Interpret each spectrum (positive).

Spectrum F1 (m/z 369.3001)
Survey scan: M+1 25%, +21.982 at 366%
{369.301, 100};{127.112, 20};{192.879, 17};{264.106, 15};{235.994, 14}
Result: Ion formula probably C22H41O4+. RT = 1368 s CE 23.

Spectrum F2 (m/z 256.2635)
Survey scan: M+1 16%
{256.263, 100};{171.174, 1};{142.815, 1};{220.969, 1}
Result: Ion formula probably C16H34NO+. RT = 1366 s CE 23.

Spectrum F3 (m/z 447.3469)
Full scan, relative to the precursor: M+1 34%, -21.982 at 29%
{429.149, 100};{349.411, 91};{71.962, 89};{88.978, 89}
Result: Ion formula probably C28H47O4+. Some main peaks are unassigned, so the spectrum may be mixed. RT = 1368 s CE 23.

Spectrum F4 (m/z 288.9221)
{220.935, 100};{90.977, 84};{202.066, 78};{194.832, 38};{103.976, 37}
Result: Likely inorganic or metal-containing ion. Confidence 0.65. RT = 1367 s CE 23.

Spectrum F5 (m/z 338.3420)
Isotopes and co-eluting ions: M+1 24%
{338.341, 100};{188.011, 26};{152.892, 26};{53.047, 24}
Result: Ion formula probably C22H44NO+. A better scan would help confirm this. RT = 1368 s CE 23.

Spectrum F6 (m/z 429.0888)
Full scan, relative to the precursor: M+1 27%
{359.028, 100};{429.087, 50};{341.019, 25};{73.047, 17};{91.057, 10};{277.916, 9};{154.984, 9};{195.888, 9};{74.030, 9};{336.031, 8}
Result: Likely siloxane background ion. Confidence 0.95. RT = 1367 s CE 23.

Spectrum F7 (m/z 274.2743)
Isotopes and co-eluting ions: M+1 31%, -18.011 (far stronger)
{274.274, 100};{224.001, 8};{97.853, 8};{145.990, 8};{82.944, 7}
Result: Ion formula probably C16H36NO2+. RT = 1365 s CE 23.

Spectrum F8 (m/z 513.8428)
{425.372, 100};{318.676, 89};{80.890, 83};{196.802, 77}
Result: Likely inorganic or metal-containing ion. Confidence 0.65. RT = 1365 s CE 23.

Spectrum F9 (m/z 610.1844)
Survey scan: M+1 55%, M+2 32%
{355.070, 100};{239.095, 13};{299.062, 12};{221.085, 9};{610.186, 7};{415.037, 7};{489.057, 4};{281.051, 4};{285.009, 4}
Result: Likely siloxane background ion. Confidence 0.95. RT = 1370 s CE 23.

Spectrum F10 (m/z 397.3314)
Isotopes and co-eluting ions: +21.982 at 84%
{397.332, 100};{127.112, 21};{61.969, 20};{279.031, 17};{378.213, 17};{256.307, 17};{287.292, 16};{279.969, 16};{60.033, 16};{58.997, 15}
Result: Ion formula probably C24H45O4+. RT = 1373 s CE 23.

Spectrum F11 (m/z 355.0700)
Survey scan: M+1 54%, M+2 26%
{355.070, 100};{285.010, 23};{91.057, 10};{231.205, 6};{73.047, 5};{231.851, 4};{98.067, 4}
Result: Likely siloxane background ion. Confidence 0.95. RT = 1373 s CE 23.

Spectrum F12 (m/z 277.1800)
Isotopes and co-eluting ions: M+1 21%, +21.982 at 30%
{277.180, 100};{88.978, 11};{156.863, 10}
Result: Ion formula probably C17H25O3+. A better scan would help confirm this. RT = 1364 s CE 23.

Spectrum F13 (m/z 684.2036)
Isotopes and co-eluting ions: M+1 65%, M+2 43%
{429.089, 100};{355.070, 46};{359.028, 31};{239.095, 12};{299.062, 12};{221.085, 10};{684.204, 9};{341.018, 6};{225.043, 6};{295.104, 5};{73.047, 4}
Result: Likely siloxane background ion. Confidence 0.95. RT = 1369 s CE 23.

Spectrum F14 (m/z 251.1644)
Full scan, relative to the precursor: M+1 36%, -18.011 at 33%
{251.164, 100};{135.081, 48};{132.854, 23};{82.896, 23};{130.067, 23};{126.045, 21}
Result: The ion is C15H23O3+. A better scan would help confirm this. RT = 1371 s CE 23.

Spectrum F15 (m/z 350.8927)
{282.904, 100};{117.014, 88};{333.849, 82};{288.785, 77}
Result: Likely inorganic or metal-containing ion. Confidence 0.65. RT = 1371 s CE 23.

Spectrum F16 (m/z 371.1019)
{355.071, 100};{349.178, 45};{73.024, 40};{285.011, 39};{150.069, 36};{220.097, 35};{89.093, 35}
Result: Likely siloxane background ion. A better scan would help confirm this. Confidence 0.93. RT = 1367 s CE 23.

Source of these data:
Organism or sample type: Homo sapiens
Acquired on: Thermo Orbitrap Exploris 240
Treatment: HCMV infection (TB40/E-GFP)
Strain: HFF-hTERT fibroblasts
Material: cultured fibroblast cells
Time: 48 hours post infection
Sample: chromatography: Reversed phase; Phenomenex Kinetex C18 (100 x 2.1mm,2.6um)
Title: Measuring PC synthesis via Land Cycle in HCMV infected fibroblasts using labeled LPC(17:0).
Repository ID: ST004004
